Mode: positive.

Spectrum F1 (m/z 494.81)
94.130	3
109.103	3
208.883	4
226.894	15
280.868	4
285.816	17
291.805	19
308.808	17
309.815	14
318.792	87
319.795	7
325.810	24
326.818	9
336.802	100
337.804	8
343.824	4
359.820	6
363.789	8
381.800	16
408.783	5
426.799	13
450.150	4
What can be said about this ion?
Reads as inorganic or metal-containing ion. Confidence 0.80. Elutes at 10.2 min.

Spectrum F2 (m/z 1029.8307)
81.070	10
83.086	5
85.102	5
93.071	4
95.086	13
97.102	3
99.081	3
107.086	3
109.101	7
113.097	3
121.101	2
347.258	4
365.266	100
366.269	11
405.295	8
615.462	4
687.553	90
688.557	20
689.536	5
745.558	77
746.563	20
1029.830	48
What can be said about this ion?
Fragments with one fitting formula: 109.101 C8H13+, 95.086 C7H11+, 85.102 C6H13+, 81.070 C6H9+. No formula scored well. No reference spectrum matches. Elutes at 10.2 min.

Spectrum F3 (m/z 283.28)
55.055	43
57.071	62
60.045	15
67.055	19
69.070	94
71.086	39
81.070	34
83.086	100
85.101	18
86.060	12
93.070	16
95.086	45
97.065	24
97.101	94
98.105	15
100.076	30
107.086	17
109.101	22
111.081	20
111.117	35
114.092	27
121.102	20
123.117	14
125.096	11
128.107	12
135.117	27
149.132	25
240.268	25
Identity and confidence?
Fragments with one fitting formula: 83.086 C6H11+, 81.070 C6H9+, 71.086 C5H11+, 69.070 C5H9+, 67.055 C5H7+, 60.045 C2H6NO+, 57.071 C4H9+, 55.055 C4H7+. No formula scored well. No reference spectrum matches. Elutes at 10.2 min.

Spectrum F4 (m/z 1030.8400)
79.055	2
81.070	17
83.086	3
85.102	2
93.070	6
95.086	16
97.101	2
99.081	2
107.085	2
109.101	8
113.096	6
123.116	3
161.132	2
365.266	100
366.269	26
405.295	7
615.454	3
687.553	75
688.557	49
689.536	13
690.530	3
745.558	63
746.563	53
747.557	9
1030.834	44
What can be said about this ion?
Best ion formula, uncertain: C61H114NaO10+. Elutes at 10.2 min.

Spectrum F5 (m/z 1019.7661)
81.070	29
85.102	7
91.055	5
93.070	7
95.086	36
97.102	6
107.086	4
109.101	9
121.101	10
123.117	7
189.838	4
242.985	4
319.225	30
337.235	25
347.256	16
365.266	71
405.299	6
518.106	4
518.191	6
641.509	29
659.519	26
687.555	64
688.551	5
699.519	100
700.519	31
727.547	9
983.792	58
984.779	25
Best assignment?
Fragments with one fitting formula: 109.101 C8H13+, 97.102 C7H13+, 95.086 C7H11+, 93.070 C7H9+, 91.055 C7H7+, 85.102 C6H13+, 81.070 C6H9+. No formula scored well. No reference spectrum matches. Elutes at 10.2 min.

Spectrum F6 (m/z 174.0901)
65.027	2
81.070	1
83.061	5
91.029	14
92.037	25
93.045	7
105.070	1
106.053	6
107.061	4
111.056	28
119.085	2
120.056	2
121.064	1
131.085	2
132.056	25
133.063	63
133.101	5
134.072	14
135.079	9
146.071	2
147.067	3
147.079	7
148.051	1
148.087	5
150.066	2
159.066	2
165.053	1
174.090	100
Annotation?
Fragments with one fitting formula: 132.056 C7H6N3+, 107.061 C6H7N2+. No formula scored well. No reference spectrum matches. Elutes at 10.2 min.

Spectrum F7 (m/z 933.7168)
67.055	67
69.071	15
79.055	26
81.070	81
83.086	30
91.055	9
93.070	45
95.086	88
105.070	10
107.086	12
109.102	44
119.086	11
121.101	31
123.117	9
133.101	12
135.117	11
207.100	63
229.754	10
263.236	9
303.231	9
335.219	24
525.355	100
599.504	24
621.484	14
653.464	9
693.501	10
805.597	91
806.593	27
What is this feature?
Fragments with one fitting formula: 119.086 C9H11+, 109.102 C8H13+, 107.086 C8H11+, 105.070 C8H9+, 95.086 C7H11+, 93.070 C7H9+, 91.055 C7H7+, 83.086 C6H11+, 81.070 C6H9+, 79.055 C6H7+, 69.071 C5H9+, 67.055 C5H7+. No formula scored well. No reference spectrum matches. Elutes at 10.2 min.

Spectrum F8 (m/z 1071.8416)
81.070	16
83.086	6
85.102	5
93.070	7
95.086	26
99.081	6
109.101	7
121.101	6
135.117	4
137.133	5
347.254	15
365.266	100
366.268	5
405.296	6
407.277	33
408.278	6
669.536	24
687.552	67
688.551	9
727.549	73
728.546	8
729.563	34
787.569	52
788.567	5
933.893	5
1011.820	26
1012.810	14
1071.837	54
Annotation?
Fragments with one fitting formula: 109.101 C8H13+, 99.081 C6H11O+, 95.086 C7H11+, 93.070 C7H9+, 85.102 C6H13+, 83.086 C6H11+, 81.070 C6H9+. No formula scored well. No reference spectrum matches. Elutes at 10.2 min.

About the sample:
Source: Euphorbiaceae
Acquired on: Q-Exactive Plus
Preparation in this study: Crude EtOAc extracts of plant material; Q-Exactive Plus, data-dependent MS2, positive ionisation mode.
Material: plant crude extract
Extract: ethyl acetate
Setting: New Caledonia
Method: Q-Exactive Plus, ddMS2, positive mode
Data set: New Caledonian Euphorbiaceae part1
Repository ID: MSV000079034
